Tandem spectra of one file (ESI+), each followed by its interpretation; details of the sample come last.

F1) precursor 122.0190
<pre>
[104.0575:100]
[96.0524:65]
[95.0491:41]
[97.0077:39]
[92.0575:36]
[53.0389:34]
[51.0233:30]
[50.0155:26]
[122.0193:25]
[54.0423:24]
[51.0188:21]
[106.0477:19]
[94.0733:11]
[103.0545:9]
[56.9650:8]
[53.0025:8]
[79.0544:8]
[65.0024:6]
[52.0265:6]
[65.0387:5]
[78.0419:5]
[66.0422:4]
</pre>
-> Fragments with one fitting formula: 51.0233 C4H3+. It comes off at 3.1 min.

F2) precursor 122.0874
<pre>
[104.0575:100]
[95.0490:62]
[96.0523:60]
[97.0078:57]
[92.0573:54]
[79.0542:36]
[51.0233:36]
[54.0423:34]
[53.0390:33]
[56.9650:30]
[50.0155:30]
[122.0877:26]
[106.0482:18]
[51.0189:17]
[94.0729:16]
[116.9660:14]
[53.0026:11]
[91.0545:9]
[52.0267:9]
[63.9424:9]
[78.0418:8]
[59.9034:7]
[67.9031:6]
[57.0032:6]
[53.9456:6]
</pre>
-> No annotation. It comes off at 3.1 min.

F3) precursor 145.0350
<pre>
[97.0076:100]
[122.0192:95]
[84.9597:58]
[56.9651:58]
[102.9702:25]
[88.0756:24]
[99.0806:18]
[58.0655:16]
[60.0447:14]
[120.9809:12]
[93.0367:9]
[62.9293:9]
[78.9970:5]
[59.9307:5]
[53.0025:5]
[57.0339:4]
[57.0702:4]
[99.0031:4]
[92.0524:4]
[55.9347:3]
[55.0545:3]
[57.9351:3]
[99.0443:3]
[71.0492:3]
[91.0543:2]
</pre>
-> Unknown. It comes off at 3.1 min.

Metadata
Source: Homo sapiens
MS platform: Q Exactive
Sample: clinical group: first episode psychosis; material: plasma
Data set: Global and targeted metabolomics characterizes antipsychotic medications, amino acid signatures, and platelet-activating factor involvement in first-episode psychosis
